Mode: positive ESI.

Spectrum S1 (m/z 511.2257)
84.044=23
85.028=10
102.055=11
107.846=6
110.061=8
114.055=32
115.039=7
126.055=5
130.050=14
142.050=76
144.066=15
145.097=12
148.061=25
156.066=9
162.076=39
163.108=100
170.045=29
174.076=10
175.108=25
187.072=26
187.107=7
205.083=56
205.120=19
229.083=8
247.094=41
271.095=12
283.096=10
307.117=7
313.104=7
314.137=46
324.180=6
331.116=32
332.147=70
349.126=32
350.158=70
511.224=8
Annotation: Tentative composition C19H35N4O12+. Another ion of the same compound would help confirm this. Confidence 0.66. RT 40 s.
Peaks:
- 511.224: C19H35N4O12+ (precursor)
- 349.126: C16H19N3O6+•
- 331.116: C16H17N3O5+•
- 324.180: C17H26NO5+ (C2H9N3O7 lost)
- 307.117: C16H19O6+
- 271.095: C14H13N3O3+•
- 247.094: C9H15N2O6+
- 229.083: C9H13N2O5+
- 205.083: C7H13N2O5+
- 187.107: C8H15N2O3+
- 187.072: C7H11N2O4+
- 175.108: C7H15N2O3+
- 174.076: C7H12NO4+
- 170.045: C7H8NO4+
- 163.108: C6H15N2O3+
- 162.076: C6H12NO4+
- 156.066: C7H10NO3+
- 148.061: C5H10NO4+
- 145.097: C6H13N2O2+
- 144.066: C6H10NO3+
- 142.050: C6H8NO3+
- 130.050: C5H8NO3+
- 126.055: C6H8NO2+
- 115.039: C5H7O3+
- 114.055: C5H8NO2+
- 110.061: C6H8NO+
- 102.055: C4H8NO2+
- 85.028: C4H5O2+
- 84.044: C4H6NO+

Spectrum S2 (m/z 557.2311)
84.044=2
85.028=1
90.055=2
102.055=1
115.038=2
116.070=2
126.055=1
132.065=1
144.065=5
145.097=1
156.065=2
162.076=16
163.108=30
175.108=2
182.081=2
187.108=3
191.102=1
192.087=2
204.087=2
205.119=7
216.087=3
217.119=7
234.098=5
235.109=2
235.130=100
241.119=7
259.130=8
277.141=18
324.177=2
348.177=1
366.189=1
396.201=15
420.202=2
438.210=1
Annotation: Low-mass fragments fit 163.108 C6H15N2O3+. Tentative formulas, best first: C20H37N4O14+, score 0.39. RT 42 s.

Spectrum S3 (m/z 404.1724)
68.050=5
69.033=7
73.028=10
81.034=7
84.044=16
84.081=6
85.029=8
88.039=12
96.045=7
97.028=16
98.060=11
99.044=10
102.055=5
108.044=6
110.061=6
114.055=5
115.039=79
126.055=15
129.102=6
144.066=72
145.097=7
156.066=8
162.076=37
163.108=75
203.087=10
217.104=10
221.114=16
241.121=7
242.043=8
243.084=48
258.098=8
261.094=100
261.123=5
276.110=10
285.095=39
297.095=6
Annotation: Low-mass fragments fit 163.108 C6H15N2O3+, 162.076 C6H12NO4+, 145.097 C6H13N2O2+, 144.066 C6H10NO3+, 129.102 C6H13N2O+, 126.055 C6H8NO2+, 115.039 C5H7O3+, 114.055 C5H8NO2+, 110.061 C6H8NO+, 108.044 C6H6NO+, 102.055 C4H8NO2+, 99.044 C5H7O2+, 98.060 C5H8NO+, 97.028 C5H5O2+, 96.045 C5H6NO+, 88.039 C3H6NO2+, 85.029 C4H5O2+, 84.081 C5H10N+, 84.044 C4H6NO+, 81.034 C5H5O+, 73.028 C3H5O2+, 69.033 C4H5O+, 68.050 C4H6N+. Often a marker: 84.044 (glutamate or glutamine fragment); isomers are possible. RT 43 s.

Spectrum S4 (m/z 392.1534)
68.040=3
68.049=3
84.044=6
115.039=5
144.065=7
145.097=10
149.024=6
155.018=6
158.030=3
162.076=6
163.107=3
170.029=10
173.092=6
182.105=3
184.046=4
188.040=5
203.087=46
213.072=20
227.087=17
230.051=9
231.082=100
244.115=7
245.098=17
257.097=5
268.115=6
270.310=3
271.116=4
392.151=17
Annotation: Low-mass fragments fit 173.092 C7H13N2O3+, 145.097 C6H13N2O2+, 144.065 C6H10NO3+, 115.039 C5H7O3+, 84.044 C4H6NO+. RT 43 s.

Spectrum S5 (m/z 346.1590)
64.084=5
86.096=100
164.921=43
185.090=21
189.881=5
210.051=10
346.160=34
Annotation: [M+Na]+ of C12H25N3O7; a weak lead is NC1CC(N)C(OC2OC(CO)C(N)C(O)C2O)C(O)C1O or something close to it. Likely class: Organooxygen compounds. Another ion of the same compound would help confirm this. Confidence 0.51. RT 45 s.
Peaks:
- 346.160: C12H25N3NaO7+ (precursor)
- 185.090: C6H14N2NaO3+ (C6H11NO4 lost)
- 86.096: C5H12N+

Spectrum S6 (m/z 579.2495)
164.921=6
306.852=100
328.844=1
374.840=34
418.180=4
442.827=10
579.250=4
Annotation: Ion formula C21H40N4NaO13+; adduct and structure open. Another ion of the same compound would help confirm this. Some main peaks are unassigned, so the spectrum may be mixed. RT 45 s.

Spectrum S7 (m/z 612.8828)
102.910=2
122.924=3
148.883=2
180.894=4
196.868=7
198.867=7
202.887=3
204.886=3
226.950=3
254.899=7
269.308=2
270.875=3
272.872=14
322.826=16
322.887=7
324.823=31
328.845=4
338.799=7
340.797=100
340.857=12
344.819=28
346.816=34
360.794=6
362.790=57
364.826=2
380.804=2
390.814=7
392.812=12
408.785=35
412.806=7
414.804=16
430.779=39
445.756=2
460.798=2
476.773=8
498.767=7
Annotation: Reads as inorganic or metal-containing ion. Confidence 0.65. RT 46 s.

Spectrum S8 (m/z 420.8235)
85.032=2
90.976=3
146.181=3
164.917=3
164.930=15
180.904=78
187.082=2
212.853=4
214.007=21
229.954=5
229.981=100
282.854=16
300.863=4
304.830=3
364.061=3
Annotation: Reads as inorganic or metal-containing ion. Confidence 0.65. RT 48 s.

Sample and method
Sample origin: Escherichia coli
Acquired on: Orbitrap ID-X
Study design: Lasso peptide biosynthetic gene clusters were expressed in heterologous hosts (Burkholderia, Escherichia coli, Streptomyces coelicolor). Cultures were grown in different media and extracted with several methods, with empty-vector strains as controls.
Sample: extract: XAD resin; method: Orbitrap ID-X LC-MS/MS; medium: M20
Project: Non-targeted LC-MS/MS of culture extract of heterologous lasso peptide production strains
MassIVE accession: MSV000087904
